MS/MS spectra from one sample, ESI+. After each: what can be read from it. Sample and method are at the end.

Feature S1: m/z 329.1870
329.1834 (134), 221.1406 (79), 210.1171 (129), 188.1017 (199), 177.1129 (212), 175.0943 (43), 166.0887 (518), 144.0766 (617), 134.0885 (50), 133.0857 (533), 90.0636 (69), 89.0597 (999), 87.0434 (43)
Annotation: Ion formula probably C19H25N2O3+. A better scan would help confirm this. Eluted at 3.0 min.

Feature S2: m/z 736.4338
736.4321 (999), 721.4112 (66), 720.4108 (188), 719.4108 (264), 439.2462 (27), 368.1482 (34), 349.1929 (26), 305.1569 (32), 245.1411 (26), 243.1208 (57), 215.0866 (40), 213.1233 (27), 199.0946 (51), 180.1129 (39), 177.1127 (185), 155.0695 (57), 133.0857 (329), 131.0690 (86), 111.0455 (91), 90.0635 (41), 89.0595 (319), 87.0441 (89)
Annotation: By mass alone: 133.0857 C6H13O3+, 89.0595 C4H9O2+, 87.0441 C4H7O2+. Eluted at 3.1 min.

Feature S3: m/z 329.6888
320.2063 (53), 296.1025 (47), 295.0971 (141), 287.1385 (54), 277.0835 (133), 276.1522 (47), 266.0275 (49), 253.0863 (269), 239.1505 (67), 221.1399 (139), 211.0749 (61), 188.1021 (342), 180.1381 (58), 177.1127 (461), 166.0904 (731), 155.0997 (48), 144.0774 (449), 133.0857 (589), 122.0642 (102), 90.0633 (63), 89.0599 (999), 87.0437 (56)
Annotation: By mass alone: 89.0599 C4H9O2+, 87.0437 C4H7O2+. Eluted at 3.1 min.

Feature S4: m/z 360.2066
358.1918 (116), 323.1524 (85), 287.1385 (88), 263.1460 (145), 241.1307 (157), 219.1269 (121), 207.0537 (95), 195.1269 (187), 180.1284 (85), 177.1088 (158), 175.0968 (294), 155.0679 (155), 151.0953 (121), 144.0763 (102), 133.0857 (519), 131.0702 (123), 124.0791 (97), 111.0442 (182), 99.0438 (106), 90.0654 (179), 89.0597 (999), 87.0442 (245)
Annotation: By mass alone: 144.0763 C5H10N3O2+, 133.0857 C6H13O3+, 131.0702 C6H11O3+, 111.0442 C6H7O2+, 99.0438 C5H7O2+, 89.0597 C4H9O2+, 87.0442 C4H7O2+. Eluted at 3.1 min.

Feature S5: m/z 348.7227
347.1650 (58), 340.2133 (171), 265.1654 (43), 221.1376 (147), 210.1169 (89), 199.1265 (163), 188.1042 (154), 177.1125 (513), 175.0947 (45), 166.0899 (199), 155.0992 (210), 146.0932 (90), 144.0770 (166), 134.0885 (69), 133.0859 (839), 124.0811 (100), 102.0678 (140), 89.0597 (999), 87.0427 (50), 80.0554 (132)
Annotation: By mass alone: 133.0859 C6H13O3+, 89.0597 C4H9O2+. Eluted at 3.1 min.

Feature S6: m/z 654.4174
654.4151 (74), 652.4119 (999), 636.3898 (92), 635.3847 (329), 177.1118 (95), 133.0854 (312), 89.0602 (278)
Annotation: Likely HO-PEG14-OH, OCCOCCOCCOCCOCCOCCOCCOCCOCCOCCOCCOCCOCCOCCO (C28H58O15, [M+NH4]+). Likely class: Organooxygen compounds. The selected precursor is its M+2 isotope peak. Estimated probability 0.77. Eluted at 3.1 min.

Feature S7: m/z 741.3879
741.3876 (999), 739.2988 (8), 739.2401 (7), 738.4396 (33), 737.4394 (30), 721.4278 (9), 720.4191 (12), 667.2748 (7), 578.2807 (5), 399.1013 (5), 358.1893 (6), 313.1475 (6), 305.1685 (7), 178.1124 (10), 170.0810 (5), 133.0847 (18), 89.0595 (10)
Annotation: By mass alone: 170.0810 C8H12NO3+, 89.0595 C4H9O2+. Eluted at 3.1 min.

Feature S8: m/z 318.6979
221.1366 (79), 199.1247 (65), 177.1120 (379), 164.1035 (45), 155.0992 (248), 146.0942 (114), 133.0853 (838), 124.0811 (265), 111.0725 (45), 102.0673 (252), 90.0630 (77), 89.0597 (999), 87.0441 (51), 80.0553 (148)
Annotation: By mass alone: 89.0597 C4H9O2+, 87.0441 C4H7O2+. Eluted at 3.1 min.

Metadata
Species: Homo sapiens
Instrument: maXis
Study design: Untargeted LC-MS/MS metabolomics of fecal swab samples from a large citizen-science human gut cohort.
Clinical group: healthy
Extract: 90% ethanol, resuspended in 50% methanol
Material: feces
Project: AmericanGut3K dataset
Keywords: Fecal
Repository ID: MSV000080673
